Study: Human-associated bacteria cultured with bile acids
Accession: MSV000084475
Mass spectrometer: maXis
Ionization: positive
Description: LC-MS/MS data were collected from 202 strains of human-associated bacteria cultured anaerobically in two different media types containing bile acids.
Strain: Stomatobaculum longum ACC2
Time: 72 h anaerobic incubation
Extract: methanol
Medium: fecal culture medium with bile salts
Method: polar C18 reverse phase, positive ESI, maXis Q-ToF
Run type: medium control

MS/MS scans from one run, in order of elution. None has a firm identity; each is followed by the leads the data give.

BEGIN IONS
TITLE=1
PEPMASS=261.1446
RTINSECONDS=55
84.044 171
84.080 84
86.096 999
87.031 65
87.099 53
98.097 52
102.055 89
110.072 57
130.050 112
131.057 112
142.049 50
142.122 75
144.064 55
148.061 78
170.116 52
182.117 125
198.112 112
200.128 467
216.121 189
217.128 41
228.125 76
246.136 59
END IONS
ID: C11H21N2O5+; most likely C11H20N2O5 as [M+H]+. No structure assigned.
Assigned peaks: 84.044 = C4H6NO+; 84.080 = C5H10N+; 86.096 = C5H12N+; 98.097 = C6H12N+; 102.055 = C4H8NO2+; 130.050 = C5H8NO3+; 142.049 = C6H8NO3+; 142.122 = C8H16NO+; 148.061 = C5H10NO4+; 182.117 = C10H16NO2+ (loss of CH5NO3); 198.112 = C10H16NO3+ (loss of CH5NO2); 200.128 = C10H18NO3+ (loss of CH3NO2)

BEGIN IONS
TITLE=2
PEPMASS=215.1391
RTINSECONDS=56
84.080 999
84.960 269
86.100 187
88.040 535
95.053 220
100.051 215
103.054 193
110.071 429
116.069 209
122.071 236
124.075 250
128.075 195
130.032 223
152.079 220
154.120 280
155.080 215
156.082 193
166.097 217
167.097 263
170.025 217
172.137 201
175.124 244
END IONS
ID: Best ion formula, uncertain: C10H19N2O3+. Much of the strong signal is not assigned to this ion.

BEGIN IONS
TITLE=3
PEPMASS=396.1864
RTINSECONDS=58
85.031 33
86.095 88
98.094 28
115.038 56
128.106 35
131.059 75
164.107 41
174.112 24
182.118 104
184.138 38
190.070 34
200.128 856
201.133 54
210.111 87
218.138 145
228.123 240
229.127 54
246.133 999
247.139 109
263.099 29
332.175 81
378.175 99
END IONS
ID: C16H30NO10+; most likely C16H29NO10 as [M+H]+. No structure assigned.
Assigned peaks: 86.095 = C5H12N+; 164.107 = C10H14NO+; 182.118 = C10H16NO2+; 200.128 = C10H18NO3+; 218.138 = C10H20NO4+; 228.123 = C11H18NO4+; 246.133 = C11H20NO5+; 378.175 = C16H28NO9+ (loss of H2O)

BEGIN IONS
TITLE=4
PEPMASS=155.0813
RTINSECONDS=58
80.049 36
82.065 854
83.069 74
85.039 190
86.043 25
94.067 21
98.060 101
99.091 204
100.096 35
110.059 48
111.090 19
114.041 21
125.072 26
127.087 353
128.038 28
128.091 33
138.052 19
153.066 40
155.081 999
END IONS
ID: [M+H]+ of C7H10N2O2; probably Cyclo-prolylglycine, O=C1NCC(=O)N2CCCC12 or a near isomer. Class: Carboxylic acids and derivatives.
Assigned peaks: 80.049 = C5H6N+ (loss of C2H5NO2); 82.065 = C5H8N+ (loss of C2H3NO2); 85.039 = C3H5N2O+ (loss of C4H6O); 98.060 = C5H8NO+ (loss of C2H3NO); 99.091 = C5H11N2+ (loss of C2O2); 110.059 = C6H8NO+ (loss of CH3NO); 127.087 = C6H11N2O+ (loss of CO); 155.081 = C7H11N2O2+ precursor
Candidates for C7H10N2O2 [M+H]+, with the chance of each: Cyclo-prolylglycine, O=C1NCC(=O)N2CCCC12: 0.80; 3-prop-2-enylpiperazine-2,5-dione, C=CCC1NC(=O)CNC1=O: 0.08; none of these: 0.12

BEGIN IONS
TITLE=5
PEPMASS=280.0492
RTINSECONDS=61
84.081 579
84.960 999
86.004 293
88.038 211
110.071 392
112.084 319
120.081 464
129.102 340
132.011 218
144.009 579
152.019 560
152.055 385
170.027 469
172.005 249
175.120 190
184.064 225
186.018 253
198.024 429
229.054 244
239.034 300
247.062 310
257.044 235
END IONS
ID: Best ion formula, uncertain: C9H14NO7S+. This scan alone may not settle the call.

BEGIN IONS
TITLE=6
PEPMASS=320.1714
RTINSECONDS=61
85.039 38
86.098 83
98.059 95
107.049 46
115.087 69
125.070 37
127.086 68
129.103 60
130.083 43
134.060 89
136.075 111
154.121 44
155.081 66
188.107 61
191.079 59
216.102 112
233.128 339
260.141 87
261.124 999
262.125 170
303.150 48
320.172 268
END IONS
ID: [M+H]+ of C15H21N5O3; a weak lead is N=C(N)NCCCC1NC(=O)C(Cc2ccc(O)cc2)NC1=O or something close to it.
Assigned peaks: 107.049 = C7H7O+; 115.087 = C5H11N2O+; 127.086 = C6H11N2O+; 134.060 = C8H8NO+; 136.075 = C8H10NO+; 155.081 = C7H11N2O2+; 188.107 = C12H14NO+; 216.102 = C13H14NO2+; 233.128 = C13H17N2O2+ (loss of C2H5N3O); 260.141 = C14H18N3O2+ (loss of CH4N2O); 261.124 = C14H17N2O3+ (loss of CH5N3); 320.172 = C15H22N5O3+ precursor
Candidates for C15H21N5O3 [M+H]+, with the chance of each: N=C(N)NCCCC1NC(=O)C(Cc2ccc(O)cc2)NC1=O: 0.68; none of these: 0.32

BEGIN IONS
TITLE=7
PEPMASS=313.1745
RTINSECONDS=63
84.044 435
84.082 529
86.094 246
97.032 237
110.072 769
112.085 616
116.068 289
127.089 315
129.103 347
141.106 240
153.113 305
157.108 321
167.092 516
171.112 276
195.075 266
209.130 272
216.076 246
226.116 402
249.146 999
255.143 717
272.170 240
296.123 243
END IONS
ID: Small ions: 153.113 C7H13N4+, 129.103 C6H13N2O+, 84.082 C5H10N+, 84.044 C4H6NO+.

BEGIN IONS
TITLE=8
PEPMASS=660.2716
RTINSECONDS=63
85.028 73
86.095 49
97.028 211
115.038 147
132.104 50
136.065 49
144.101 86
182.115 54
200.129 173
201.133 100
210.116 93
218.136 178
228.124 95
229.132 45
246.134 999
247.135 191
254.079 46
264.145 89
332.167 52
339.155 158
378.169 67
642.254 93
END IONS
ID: Small ions: 115.038 C5H7O3+, 85.028 C4H5O2+.

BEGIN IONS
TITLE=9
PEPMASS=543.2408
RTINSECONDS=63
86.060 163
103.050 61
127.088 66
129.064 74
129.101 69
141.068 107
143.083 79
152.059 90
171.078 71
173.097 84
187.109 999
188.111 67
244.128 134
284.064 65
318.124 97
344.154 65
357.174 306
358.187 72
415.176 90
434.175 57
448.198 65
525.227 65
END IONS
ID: The ion is C22H35N6O10+. This scan alone may not settle the call.

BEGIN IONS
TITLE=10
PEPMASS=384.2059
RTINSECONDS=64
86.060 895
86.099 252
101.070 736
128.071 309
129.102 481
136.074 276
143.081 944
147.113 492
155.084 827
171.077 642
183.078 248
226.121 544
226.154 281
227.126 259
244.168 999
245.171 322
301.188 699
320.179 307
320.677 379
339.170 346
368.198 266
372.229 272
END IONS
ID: Small ions: 147.113 C6H15N2O2+, 143.081 C6H11N2O2+, 128.071 C6H10NO2+, 101.070 C4H9N2O+, 86.060 C4H8NO+.

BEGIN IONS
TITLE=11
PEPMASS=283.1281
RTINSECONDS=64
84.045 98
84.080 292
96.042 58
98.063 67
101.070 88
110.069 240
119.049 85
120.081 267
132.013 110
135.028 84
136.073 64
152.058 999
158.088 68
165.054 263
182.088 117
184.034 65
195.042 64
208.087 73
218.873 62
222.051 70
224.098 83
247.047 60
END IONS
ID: C13H19N2O5+; most likely C13H18N2O5 as [M+H]+. No structure assigned. This scan alone may not settle the call.
Assigned peaks: 84.045 = C4H6NO+; 84.080 = C5H10N+; 101.070 = C4H9N2O+; 119.049 = C8H7O+; 120.081 = C8H10N+; 135.028 = C4H7O5+; 152.058 = C7H8N2O2+•; 165.054 = C9H9O3+
Candidates for C13H18N2O5 [M+H]+, with the chance of each: Thr-Tyr, CC(O)C(N)C(=O)NC(Cc1ccc(O)cc1)C(=O)O: 0.17; none of these: 0.83

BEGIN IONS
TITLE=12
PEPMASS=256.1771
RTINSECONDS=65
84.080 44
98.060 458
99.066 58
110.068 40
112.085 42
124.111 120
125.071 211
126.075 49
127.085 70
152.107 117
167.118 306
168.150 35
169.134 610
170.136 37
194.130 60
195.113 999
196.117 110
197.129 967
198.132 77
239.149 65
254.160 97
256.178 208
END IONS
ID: Best ion formula, uncertain: C11H22N5O2+. Class: Carboxylic acids and derivatives.
Assigned peaks: 84.080 = C5H10N+; 98.060 = C5H8NO+; 124.111 = C8H14N+; 125.071 = C6H9N2O+; 152.107 = C9H14NO+; 167.118 = C9H15N2O+ (loss of C2H7N3O); 169.134 = C9H17N2O+ (loss of C2H5N3O); 195.113 = C10H15N2O2+ (loss of CH7N3); 197.129 = C10H17N2O2+ (loss of CH5N3); 239.149 = C11H19N4O2+ (loss of NH3); 256.178 = C11H22N5O2+ precursor
Candidates for C11H21N5O2 [M+H]+, with the chance of each: CC(C)C1NC(=O)C(CCCNC(=N)N)NC1=O (in silico): 0.16; none of these: 0.84

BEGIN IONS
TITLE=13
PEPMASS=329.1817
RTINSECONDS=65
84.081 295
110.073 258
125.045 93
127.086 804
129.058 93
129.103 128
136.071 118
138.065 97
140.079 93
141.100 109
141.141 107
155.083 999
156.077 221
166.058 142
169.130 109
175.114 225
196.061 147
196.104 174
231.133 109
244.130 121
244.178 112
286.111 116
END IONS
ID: Best ion formula, uncertain: C14H25N4O5+. This scan alone may not settle the call.
Assigned peaks: 84.081 = C5H10N+; 125.045 = C3H9O5+; 127.086 = C6H11N2O+; 136.071 = C3H10N3O3+; 156.077 = C6H10N3O2+; 196.061 = C9H10NO4+; 231.133 = C10H19N2O4+ (loss of C4H6N2O); 244.130 = C10H18N3O4+ (loss of C4H7NO)

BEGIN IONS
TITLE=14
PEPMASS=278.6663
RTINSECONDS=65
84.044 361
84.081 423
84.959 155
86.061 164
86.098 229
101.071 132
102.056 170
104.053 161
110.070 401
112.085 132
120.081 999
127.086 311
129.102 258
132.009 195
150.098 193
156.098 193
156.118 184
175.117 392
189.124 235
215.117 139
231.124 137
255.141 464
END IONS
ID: Unknown.

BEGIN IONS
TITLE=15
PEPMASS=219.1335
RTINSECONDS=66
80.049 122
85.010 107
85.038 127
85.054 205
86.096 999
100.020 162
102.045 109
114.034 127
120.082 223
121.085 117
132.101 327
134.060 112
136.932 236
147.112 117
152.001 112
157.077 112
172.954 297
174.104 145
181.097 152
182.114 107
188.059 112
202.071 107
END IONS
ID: Best ion formula, uncertain: C9H19N2O4+. Much of the strong signal is not assigned to this ion.

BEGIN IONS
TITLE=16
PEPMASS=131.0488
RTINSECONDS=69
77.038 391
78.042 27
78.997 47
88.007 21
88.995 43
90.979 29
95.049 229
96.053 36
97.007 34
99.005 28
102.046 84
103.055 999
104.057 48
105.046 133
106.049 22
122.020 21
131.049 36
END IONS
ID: The ion is C9H7O+. This scan alone may not settle the call.
Assigned peaks: 77.038 = C6H5+ (loss of C3H2O); 103.055 = C8H7+ (loss of CO); 131.049 = C9H7O+ precursor

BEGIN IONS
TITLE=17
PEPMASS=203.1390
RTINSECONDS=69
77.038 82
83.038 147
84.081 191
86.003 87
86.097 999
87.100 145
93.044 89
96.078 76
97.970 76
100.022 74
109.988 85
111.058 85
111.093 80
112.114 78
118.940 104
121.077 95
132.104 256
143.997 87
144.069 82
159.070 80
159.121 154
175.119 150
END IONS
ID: C9H19N2O3+; most likely C9H18N2O3 as [M+H]+. No structure assigned. Class: Carboxylic acids and derivatives.
Assigned peaks: 77.038 = C6H5+; 84.081 = C5H10N+; 86.097 = C5H12N+; 93.044 = C5H5N2+; 121.077 = C7H9N2+ (loss of C2H10O3)
Candidates for C9H18N2O3 [M+H]+, with the chance of each: H-Beta-Ala-Leu-OH, CC(C)CC(NC(=O)CCN)C(=O)O: 0.10; Leu-ala, CC(C)CC(N)C(=O)NC(C)C(=O)O: 0.05; Ala-Ile, CCC(C)C(NC(=O)C(C)N)C(=O)O: 0.04; Ala-Leu, CC(C)CC(NC(=O)C(C)N)C(=O)O: 0.03; none of these: 0.78

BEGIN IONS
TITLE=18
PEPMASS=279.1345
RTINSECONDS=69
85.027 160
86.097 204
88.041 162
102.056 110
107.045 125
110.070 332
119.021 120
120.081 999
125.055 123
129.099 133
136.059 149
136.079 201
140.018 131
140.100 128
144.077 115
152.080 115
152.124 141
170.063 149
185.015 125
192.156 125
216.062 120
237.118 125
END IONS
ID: Best ion formula, uncertain: C14H19N2O4+. This scan alone may not settle the call.

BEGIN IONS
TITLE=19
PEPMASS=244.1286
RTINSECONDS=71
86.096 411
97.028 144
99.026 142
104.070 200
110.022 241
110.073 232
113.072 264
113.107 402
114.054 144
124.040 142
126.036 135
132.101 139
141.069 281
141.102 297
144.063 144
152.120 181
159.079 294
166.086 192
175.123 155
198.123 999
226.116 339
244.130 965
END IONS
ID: The ion is C10H18N3O4+. This scan alone may not settle the call.
Assigned peaks: 86.096 = C5H12N+; 97.028 = C5H5O2+; 104.070 = C4H10NO2+; 113.072 = C5H9N2O+; 113.107 = C6H13N2+; 132.101 = C6H14NO2+; 141.102 = C7H13N2O+; 159.079 = C9H9N3+•; 166.086 = C9H12NO2+ (loss of CH6N2O2); 198.123 = C9H16N3O2+ (loss of CH2O2); 244.130 = C10H18N3O4+ precursor

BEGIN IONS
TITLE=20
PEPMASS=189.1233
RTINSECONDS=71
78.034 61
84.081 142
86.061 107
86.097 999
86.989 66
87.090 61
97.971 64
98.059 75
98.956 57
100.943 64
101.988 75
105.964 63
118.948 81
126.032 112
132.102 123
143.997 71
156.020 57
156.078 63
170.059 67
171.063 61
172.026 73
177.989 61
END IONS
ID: C8H17N2O3+; most likely C8H16N2O3 as [M+H]+. No structure assigned. Class: Carboxylic acids and derivatives.
Assigned peaks: 78.034 = C5H4N+; 84.081 = C5H10N+; 86.097 = C5H12N+; 132.102 = C6H14NO2+ (loss of C2H3NO)

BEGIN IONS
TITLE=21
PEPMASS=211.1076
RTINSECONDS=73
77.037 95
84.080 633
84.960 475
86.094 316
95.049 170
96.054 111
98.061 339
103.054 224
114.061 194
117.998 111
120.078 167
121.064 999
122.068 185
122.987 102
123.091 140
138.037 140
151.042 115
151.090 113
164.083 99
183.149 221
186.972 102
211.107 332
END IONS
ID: C10H15N2O3+; most likely C10H14N2O3 as [M+H]+. No structure assigned. This scan alone may not settle the call.
Assigned peaks: 84.080 = C5H10N+; 95.049 = C6H7O+; 98.061 = C5H8NO+; 103.054 = C8H7+; 121.064 = C8H9O+ (loss of C2H6N2O2); 123.091 = C7H11N2+ (loss of C3H4O3); 211.107 = C10H15N2O3+ precursor

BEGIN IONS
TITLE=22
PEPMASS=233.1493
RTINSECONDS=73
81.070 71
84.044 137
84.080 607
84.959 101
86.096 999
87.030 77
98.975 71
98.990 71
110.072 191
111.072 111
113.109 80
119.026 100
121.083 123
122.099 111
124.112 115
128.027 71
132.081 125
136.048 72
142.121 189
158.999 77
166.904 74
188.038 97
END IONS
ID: Best ion formula, uncertain: C10H21N2O4+.
Assigned peaks: 81.070 = C6H9+; 84.044 = C4H6NO+; 84.080 = C5H10N+; 86.096 = C5H12N+; 124.112 = C8H14N+; 132.081 = C9H10N+
